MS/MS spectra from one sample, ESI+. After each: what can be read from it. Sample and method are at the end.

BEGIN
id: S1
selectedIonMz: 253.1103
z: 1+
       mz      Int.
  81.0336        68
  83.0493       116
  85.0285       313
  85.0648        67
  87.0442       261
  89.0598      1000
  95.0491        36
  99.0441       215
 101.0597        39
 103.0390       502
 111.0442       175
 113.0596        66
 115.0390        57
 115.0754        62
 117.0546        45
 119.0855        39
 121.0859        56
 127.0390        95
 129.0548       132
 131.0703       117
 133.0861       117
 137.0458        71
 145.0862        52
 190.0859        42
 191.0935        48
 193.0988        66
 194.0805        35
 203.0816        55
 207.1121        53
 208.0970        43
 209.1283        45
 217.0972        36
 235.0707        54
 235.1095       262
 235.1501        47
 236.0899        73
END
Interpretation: By mass alone: 145.0862 C7H13O3+, 137.0458 C5H5N4O+, 133.0861 C6H13O3+, 131.0703 C6H11O3+, 121.0859 C5H13O3+, 115.0754 C6H11O2+, 103.0390 C4H7O3+, 89.0598 C4H9O2+, 87.0442 C4H7O2+, 85.0648 C5H9O+, 83.0493 C5H7O+, 81.0336 C5H5O+. Tentative formulas, best first: C10H21O5S+ (score 0.17, explains 84%). It comes off at 1.0 min.

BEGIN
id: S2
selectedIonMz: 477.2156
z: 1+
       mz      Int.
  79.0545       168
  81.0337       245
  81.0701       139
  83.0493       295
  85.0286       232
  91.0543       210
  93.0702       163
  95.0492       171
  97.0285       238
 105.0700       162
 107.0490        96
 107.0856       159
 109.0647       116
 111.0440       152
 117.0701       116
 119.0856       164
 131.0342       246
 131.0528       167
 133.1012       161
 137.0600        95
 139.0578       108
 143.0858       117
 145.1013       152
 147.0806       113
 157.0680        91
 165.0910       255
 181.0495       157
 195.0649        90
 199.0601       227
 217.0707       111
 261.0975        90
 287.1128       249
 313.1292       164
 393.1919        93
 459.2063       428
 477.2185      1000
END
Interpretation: Precursor loses H2O to 459.2063. By mass alone: 165.0910 C10H13O2+, 145.1013 C11H13+, 143.0858 C11H11+, 137.0600 C8H9O2+, 133.1012 C10H13+, 131.0342 C5H7O4+, 119.0856 C9H11+, 117.0701 C9H9+, 111.0440 C6H7O2+, 109.0647 C7H9O+, 107.0856 C8H11+, 107.0490 C7H7O+, 105.0700 C8H9+, 97.0285 C5H5O2+, 95.0492 C6H7O+, 93.0702 C7H9+, 91.0543 C7H7+, 85.0286 C4H5O2+, 83.0493 C5H7O+, 81.0701 C6H9+, 81.0337 C5H5O+, 79.0545 C6H7+. Tentative formulas, best first: C22H37O9S+ (score 0.29, explains 100%). It comes off at 1.0 min.

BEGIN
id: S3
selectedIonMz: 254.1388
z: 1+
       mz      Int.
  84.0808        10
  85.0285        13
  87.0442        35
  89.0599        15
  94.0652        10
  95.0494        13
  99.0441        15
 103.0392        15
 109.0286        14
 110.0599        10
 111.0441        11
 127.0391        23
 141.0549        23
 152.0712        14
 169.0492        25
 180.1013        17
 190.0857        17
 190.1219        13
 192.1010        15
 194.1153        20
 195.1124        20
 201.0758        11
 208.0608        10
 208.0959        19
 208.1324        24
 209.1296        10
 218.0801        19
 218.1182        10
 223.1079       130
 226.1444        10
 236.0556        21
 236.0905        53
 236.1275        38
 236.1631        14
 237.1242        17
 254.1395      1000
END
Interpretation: Composition C13H20NO4+; not identified further. Another ion of the same compound would help confirm this. It comes off at 1.0 min.

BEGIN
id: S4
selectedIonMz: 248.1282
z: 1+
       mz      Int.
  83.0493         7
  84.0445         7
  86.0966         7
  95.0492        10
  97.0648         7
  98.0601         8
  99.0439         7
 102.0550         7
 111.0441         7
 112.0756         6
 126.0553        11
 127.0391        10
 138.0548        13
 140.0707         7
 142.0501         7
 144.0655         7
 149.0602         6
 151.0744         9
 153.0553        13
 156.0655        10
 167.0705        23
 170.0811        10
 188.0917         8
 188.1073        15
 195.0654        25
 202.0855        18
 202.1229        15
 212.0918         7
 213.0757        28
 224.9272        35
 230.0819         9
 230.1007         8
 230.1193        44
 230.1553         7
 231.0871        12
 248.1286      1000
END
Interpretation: Ion formula probably C14H18NO3+. (p = 0.67). It comes off at 1.0 min.
Annotated peaks: 248.1286: C14H18NO3+ precursor; 202.1229: C13H16NO+ (CH2O2 lost); 202.0855: C12H12NO2+ (C2H6O lost); 188.1073: C12H14NO+ (C2H4O2 lost); 170.0811: C8H12NO3+ (C6H6 lost); 167.0705: C9H11O3+ (C5H7N lost); 156.0655: C7H10NO3+ (C7H8 lost); 153.0553: C8H9O3+ (C6H9N lost); 149.0602: C9H9O2+ (C5H9NO lost); 144.0655: C6H10NO3+ (C8H8 lost); 142.0501: C6H8NO3+ (C8H10 lost); 140.0707: C7H10NO2+ (C7H8O lost); 138.0548: C7H8NO2+ (C7H10O lost); 127.0391: C6H7O3+ (C8H11N lost); 126.0553: C6H8NO2+ (C8H10O lost); 112.0756: C6H10NO+ (C8H8O2 lost); 111.0441: C6H7O2+ (C8H11NO lost); 102.0550: C4H8NO2+ (C10H10O lost); 99.0439: C5H7O2+ (C9H11NO lost); 98.0601: C5H8NO+ (C9H10O2 lost); 97.0648: C6H9O+ (C8H9NO2 lost); 95.0492: C6H7O+ (C8H11NO2 lost); 86.0966: C5H12N+ (C9H6O3 lost); 84.0445: C4H6NO+ (C10H12O2 lost); 83.0493: C5H7O+ (C9H11NO2 lost)

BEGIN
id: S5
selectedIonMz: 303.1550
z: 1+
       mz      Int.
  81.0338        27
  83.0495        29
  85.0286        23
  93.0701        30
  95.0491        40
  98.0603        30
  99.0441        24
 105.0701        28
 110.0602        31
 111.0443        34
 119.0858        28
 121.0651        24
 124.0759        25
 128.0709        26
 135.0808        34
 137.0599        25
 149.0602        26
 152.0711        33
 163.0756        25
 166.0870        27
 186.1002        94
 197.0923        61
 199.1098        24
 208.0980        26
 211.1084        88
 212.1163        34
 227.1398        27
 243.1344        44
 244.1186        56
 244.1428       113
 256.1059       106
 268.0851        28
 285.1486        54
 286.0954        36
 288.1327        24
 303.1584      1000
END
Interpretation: Precursor loses C2H4O2 to 243.1344. By mass alone: 152.0711 C8H10NO2+, 137.0599 C8H9O2+, 135.0808 C9H11O+, 128.0709 C6H10NO2+, 124.0759 C7H10NO+, 121.0651 C8H9O+, 119.0858 C9H11+, 111.0443 C6H7O2+, 110.0602 C6H8NO+, 105.0701 C8H9+, 99.0441 C5H7O2+, 98.0603 C5H8NO+, 95.0491 C6H7O+, 93.0701 C7H9+, 85.0286 C4H5O2+, 83.0495 C5H7O+, 81.0338 C5H5O+. It comes off at 1.0 min.

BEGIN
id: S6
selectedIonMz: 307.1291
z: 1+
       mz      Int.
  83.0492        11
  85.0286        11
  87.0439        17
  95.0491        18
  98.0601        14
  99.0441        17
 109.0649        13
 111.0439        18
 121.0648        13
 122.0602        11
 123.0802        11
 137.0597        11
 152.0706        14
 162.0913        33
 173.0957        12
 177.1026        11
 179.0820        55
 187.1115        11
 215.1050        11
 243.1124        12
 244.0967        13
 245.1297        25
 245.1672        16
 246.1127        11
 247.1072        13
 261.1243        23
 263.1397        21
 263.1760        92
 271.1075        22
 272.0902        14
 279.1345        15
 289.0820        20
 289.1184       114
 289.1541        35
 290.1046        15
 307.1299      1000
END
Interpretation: Ion formula probably C15H19N2O5+. (p = 0.81). It comes off at 1.0 min.
Annotated peaks: 307.1299: C15H19N2O5+ precursor; 289.1184: C15H17N2O4+ (H2O lost); 279.1345: C14H19N2O4+ (CO lost); 271.1075: C15H15N2O3+ (2 H2O lost); 263.1397: C14H19N2O3+ (CO2 lost); 261.1243: C14H17N2O3+ (CH2O2 lost); 247.1072: C13H15N2O3+ (C2H4O2 lost); 246.1127: C14H16NO3+ (CH3NO2 lost); 244.0967: C14H14NO3+ (CH5NO2 lost); 243.1124: C14H15N2O2+ (CH2O2 + H2O lost); 187.1115: C13H15O+ (C2H4N2O4 lost); 179.0820: C9H11N2O2+ (C6H8O3 lost); 177.1026: C10H13N2O+ (C5H6O4 lost); 173.0957: C12H13O+ (C3H6N2O4 lost); 162.0913: C10H12NO+ (C5H7NO4 lost); 152.0706: C8H10NO2+ (C7H9NO3 lost); 137.0597: C8H9O2+ (C7H10N2O3 lost); 123.0802: C8H11O+ (C7H8N2O4 lost); 122.0602: C7H8NO+ (C8H11NO4 lost); 121.0648: C8H9O+ (C7H10N2O4 lost); 111.0439: C6H7O2+ (C9H12N2O3 lost); 109.0649: C7H9O+ (C8H10N2O4 lost); 99.0441: C5H7O2+; 98.0601: C5H8NO+; 95.0491: C6H7O+; 87.0439: C4H7O2+; 85.0286: C4H5O2+; 83.0492: C5H7O+

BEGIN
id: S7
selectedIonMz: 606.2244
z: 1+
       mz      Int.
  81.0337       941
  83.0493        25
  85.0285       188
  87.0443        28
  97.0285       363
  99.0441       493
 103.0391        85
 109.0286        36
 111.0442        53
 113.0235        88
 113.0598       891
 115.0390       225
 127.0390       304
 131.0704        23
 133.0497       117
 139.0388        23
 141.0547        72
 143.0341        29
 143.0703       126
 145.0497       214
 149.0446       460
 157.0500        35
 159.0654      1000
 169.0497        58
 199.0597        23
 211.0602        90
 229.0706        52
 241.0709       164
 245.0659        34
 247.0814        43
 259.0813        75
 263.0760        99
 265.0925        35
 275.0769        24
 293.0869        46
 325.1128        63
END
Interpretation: C22H40NO18+; most likely C22H36O18 as [M+NH4]+. No structure assigned. (p = 0.87). It comes off at 1.0 min.
Annotated peaks: 325.1128: C12H21O10+; 293.0869: C11H17O9+; 263.0760: C10H15O8+; 259.0813: C11H15O7+; 247.0814: C10H15O7+; 241.0709: C11H13O6+; 229.0706: C10H13O6+; 211.0602: C10H11O5+; 169.0497: C8H9O4+; 159.0654: C7H11O4+; 149.0446: C5H9O5+; 145.0497: C6H9O4+; 143.0703: C7H11O3+; 141.0547: C7H9O3+; 133.0497: C5H9O4+; 127.0390: C6H7O3+; 115.0390: C5H7O3+; 113.0598: C6H9O2+; 113.0235: C5H5O3+; 111.0442: C6H7O2+; 103.0391: C4H7O3+; 99.0441: C5H7O2+; 97.0285: C5H5O2+; 85.0285: C4H5O2+; 81.0337: C5H5O+

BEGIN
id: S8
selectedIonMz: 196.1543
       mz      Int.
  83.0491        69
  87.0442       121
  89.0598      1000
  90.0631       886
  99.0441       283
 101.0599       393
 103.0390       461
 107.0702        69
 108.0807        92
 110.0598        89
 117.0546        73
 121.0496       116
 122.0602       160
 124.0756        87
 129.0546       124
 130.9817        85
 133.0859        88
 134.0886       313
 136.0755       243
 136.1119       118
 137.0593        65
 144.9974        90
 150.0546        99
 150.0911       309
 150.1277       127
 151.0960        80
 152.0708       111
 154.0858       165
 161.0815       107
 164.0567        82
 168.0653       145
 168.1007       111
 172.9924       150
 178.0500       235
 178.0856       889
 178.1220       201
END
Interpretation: Ion formula probably C8H22NO4+. It comes off at 1.1 min.

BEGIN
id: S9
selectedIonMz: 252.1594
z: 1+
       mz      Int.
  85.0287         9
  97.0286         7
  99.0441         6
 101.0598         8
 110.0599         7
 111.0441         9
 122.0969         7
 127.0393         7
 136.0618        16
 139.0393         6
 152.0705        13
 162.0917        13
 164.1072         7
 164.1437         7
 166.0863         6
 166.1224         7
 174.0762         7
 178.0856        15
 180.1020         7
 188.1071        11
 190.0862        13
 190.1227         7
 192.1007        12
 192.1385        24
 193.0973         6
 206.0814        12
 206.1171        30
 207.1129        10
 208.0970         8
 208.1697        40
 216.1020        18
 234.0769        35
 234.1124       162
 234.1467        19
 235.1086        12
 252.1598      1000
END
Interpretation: Ion formula probably C14H22NO3+. It comes off at 1.1 min.

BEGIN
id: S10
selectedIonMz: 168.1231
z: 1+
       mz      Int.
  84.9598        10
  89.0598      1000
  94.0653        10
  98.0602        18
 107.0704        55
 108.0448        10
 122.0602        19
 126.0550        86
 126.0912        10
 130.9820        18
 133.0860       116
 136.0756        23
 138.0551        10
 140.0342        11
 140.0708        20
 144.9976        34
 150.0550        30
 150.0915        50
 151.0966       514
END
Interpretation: Likely Triethylene glycol, OCCOCCOCCO (C6H14O4, [M+NH4]+). Likely class: Organooxygen compounds. (p = 0.81). It comes off at 1.1 min.
Annotated peaks: 151.0966: C6H15O4+ (NH3 lost); 133.0860: C6H13O3+ (H2O + NH3 lost); 107.0704: C4H11O3+ from *OCCOCCO; 89.0598: C4H9O2+ from *CCOCCO
Structure candidates for C6H14O4 [M+NH4]+, most likely first: Triethylene glycol, OCCOCCOCCO: 0.81; other: 0.19

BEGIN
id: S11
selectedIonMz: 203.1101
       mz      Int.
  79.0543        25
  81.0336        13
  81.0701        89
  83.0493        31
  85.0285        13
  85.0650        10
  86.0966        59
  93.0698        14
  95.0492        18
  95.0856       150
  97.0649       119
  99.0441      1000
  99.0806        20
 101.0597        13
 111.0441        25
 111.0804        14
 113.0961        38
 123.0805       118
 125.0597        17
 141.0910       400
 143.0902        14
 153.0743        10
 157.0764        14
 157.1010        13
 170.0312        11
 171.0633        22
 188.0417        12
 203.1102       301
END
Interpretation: Ion formula probably C10H19O2S+. (p = 0.82). It comes off at 1.1 min.
Annotated peaks: 203.1102: C10H19O2S+ precursor; 141.0910: C8H13O2+ (C2H6S lost); 123.0805: C8H11O+ (C2H8OS lost); 99.0441: C5H7O2+ (C5H12S lost); 97.0649: C6H9O+ (C4H10OS lost); 95.0856: C7H11+ (C3H8O2S lost); 81.0701: C6H9+ (C4H10O2S lost)

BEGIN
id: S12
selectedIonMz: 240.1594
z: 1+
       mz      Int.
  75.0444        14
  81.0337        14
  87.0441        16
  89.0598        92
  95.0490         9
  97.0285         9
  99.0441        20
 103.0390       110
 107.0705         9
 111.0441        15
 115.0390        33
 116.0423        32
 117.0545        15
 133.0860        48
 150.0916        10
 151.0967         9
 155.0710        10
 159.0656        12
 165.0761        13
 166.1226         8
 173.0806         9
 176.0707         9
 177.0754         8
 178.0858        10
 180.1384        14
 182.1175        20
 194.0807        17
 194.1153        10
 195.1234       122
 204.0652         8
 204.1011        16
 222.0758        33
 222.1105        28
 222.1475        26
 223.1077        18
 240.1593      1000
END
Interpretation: Ion formula probably C13H22NO3+. (p = 0.75). It comes off at 1.1 min.
Annotated peaks: 240.1593: C13H22NO3+ precursor; 182.1175: C10H16NO2+ (C3H6O lost); 180.1384: C11H18NO+ (C2H4O2 lost); 178.0858: C10H12NO2+ (C3H10O lost); 166.1226: C10H16NO+ (C3H6O2 lost); 155.0710: C8H11O3+ (C5H11N lost); 150.0916: C9H12NO+ (C4H10O2 lost); 117.0545: C5H9O3+ (C8H13N lost); 115.0390: C5H7O3+ (C8H15N lost); 111.0441: C6H7O2+ (C7H15NO lost); 107.0705: C4H11O3+ (C9H11N lost); 103.0390: C4H7O3+ (C9H15N lost); 99.0441: C5H7O2+ (C8H15NO lost); 97.0285: C5H5O2+ (C8H17NO lost); 95.0490: C6H7O+ (C7H15NO2 lost); 87.0441: C4H7O2+ (C9H15NO lost); 81.0337: C5H5O+ (C8H17NO2 lost); 75.0444: C3H7O2+ (C10H15NO lost)

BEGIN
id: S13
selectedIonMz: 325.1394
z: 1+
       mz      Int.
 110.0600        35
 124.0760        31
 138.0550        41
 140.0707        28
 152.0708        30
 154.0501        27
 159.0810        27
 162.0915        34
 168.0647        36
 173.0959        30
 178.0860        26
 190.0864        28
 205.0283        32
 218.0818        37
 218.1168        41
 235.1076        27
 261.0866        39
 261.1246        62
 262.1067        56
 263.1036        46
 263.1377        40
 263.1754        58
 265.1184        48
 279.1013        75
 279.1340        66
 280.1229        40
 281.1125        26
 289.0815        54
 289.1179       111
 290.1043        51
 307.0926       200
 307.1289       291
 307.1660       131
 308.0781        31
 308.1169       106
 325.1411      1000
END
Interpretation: C15H21N2O6+; most likely C15H20N2O6 as [M+H]+. No structure assigned. (p = 0.75). It comes off at 1.1 min.
Annotated peaks: 325.1411: C15H21N2O6+ precursor; 307.1289: C15H19N2O5+ (H2O lost); 289.1179: C15H17N2O4+ (2 H2O lost); 281.1125: C13H17N2O5+ (C2H4O lost); 279.1340: C14H19N2O4+ (CH2O2 lost); 265.1184: C13H17N2O4+ (C2H4O2 lost); 263.1036: C13H15N2O4+ (C2H6O2 lost); 262.1067: C14H16NO4+ (CH5NO2 lost); 261.0866: C13H13N2O4+ (C2H8O2 lost); 235.1076: C12H15N2O3+ (C3H6O3 lost); 218.1168: C13H16NO2+ (C2H5NO4 lost); 218.0818: C12H12NO3+ (C3H9NO3 lost); 190.0864: C11H12NO2+ (C4H9NO4 lost); 178.0860: C10H12NO2+ (C5H9NO4 lost); 173.0959: C12H13O+ (C3H8N2O5 lost); 168.0647: C8H10NO3+ (C7H11NO3 lost); 162.0915: C10H12NO+ (C5H9NO5 lost); 159.0810: C11H11O+ (C4H10N2O5 lost); 154.0501: C7H8NO3+ (C8H13NO3 lost); 152.0708: C8H10NO2+ (C7H11NO4 lost); 140.0707: C7H10NO2+ (C8H11NO4 lost); 138.0550: C7H8NO2+ (C8H13NO4 lost); 124.0760: C7H10NO+; 110.0600: C6H8NO+

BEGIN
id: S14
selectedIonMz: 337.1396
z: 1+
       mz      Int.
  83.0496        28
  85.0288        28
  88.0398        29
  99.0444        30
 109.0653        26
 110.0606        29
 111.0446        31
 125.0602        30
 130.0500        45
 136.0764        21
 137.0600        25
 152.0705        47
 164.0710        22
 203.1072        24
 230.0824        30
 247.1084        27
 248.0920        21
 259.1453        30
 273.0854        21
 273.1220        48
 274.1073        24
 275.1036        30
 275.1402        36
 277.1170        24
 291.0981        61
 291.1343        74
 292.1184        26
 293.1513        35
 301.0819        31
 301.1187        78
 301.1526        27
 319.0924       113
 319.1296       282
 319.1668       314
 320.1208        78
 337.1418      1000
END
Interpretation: Precursor loses H2O to 319.1296, 2 H2O to 301.1187, CH2O2 to 291.1343, C2H6O to 291.0981. By mass alone: 152.0705 C8H10NO2+, 137.0600 C8H9O2+, 130.0500 C5H8NO3+, 125.0602 C7H9O2+, 110.0606 C6H8NO+, 109.0653 C7H9O+, 99.0444 C5H7O2+, 88.0398 C3H6NO2+, 85.0288 C4H5O2+, 83.0496 C5H7O+. It comes off at 1.2 min.

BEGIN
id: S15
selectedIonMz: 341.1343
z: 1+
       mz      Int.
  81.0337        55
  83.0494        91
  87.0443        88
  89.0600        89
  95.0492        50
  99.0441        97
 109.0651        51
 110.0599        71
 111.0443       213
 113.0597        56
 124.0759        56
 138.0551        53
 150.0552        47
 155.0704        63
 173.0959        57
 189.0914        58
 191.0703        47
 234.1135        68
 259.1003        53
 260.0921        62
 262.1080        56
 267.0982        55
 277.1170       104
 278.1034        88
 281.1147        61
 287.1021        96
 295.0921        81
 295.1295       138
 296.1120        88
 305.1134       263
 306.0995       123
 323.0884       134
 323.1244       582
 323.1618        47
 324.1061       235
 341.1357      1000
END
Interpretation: Composition C15H21N2O7+; not identified further. A better scan would help confirm this. (p = 0.98). It comes off at 1.2 min.
Annotated peaks: 341.1357: C15H21N2O7+ precursor; 323.1244: C15H19N2O6+ (H2O lost); 305.1134: C15H17N2O5+ (2 H2O lost); 295.1295: C14H19N2O5+ (CH2O2 lost); 295.0921: C13H15N2O6+ (C2H6O lost); 287.1021: C15H15N2O4+ (3 H2O lost); 278.1034: C14H16NO5+ (CH5NO2 lost); 267.0982: C12H15N2O5+ (C3H6O2 lost); 262.1080: C14H16NO4+ (CH5NO3 lost); 260.0921: C14H14NO4+ (CH7NO3 lost); 234.1135: C13H16NO3+ (C2H5NO4 lost); 191.0703: C11H11O3+ (C4H10N2O4 lost); 189.0914: C12H13O2+ (C3H8N2O5 lost); 173.0959: C12H13O+ (C3H8N2O6 lost); 155.0704: C8H11O3+ (C7H10N2O4 lost); 150.0552: C8H8NO2+ (C7H13NO5 lost); 138.0551: C7H8NO2+; 124.0759: C7H10NO+; 113.0597: C6H9O2+; 111.0443: C6H7O2+; 110.0599: C6H8NO+; 109.0651: C7H9O+; 99.0441: C5H7O2+; 95.0492: C6H7O+; 89.0600: C4H9O2+; 87.0443: C4H7O2+; 83.0494: C5H7O+; 81.0337: C5H5O+

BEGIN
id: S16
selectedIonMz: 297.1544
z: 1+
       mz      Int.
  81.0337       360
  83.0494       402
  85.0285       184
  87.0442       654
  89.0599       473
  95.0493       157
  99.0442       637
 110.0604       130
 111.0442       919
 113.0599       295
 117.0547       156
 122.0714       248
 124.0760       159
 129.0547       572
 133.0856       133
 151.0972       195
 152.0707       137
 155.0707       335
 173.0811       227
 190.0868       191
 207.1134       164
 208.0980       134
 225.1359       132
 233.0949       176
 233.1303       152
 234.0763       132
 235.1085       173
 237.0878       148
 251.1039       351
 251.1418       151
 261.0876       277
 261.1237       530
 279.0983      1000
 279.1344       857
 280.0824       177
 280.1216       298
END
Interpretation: Precursor loses C6H10O4 to 151.0972. By mass alone: 152.0707 C8H10NO2+, 133.0856 C6H13O3+, 124.0760 C7H10NO+, 122.0714 C6H8N3+, 117.0547 C5H9O3+, 110.0604 C6H8NO+, 95.0493 C6H7O+, 89.0599 C4H9O2+, 87.0442 C4H7O2+, 85.0285 C4H5O2+, 83.0494 C5H7O+, 81.0337 C5H5O+. It comes off at 1.2 min.

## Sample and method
Source given for the study: environmental samples
MS platform: Q Exactive
Study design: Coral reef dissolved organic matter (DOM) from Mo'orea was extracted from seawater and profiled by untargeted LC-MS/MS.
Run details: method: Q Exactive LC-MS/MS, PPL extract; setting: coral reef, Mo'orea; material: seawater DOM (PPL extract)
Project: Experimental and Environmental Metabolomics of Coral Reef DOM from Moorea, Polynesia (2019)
